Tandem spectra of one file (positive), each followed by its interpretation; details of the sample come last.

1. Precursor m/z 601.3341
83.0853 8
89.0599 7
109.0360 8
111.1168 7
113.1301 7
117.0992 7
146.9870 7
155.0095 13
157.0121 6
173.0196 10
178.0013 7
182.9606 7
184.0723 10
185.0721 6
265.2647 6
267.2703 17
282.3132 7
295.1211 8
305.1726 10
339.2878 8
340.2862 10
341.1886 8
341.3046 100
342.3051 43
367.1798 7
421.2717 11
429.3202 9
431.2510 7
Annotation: Tentatively the lipid LPI 18:0 (C27H53O12P, [M+H]+). Observed at 7.1 min.
Annotated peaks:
  83.0853 C6H11+
  89.0599 C4H9O2+
  111.1168 C8H15+
  155.0095 C3H8O5P+
  157.0121 C6H5O5+
  305.1726 C18H25O4+
  339.2878 C21H39O3+
  341.3046 C21H41O3+
  421.2717 C21H42O6P+ loss of C6H12O6
  429.3202 C24H45O6+ loss of C3H9O6P

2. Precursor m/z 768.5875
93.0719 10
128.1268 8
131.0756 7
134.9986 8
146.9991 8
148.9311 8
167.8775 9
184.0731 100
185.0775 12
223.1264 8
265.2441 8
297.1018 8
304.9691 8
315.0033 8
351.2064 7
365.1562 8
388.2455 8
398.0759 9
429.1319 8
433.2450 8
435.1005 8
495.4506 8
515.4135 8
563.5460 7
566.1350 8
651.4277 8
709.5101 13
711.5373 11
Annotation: Best ion formula, uncertain: C44H83NO7P+. Class: Glycerophospholipids. Observed at 8.2 min.
Annotated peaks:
  351.2064 C20H32O3P+

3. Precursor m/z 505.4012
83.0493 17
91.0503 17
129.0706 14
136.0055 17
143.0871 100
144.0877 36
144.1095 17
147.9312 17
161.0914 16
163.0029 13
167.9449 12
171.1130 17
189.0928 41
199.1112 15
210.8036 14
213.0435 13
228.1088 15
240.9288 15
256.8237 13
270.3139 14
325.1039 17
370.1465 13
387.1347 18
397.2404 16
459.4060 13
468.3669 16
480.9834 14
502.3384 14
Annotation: By mass alone: 161.0914 C6H13N2O3+, 129.0706 C10H9+. Observed at 10.6 min.

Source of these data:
Species: Homo sapiens
Mass spectrometer: maXis
Run details: method: C18 reversed-phase, positive ESI, maXis qTOF; material: sputum
Title: Cross Sectional CF Sputum Samples
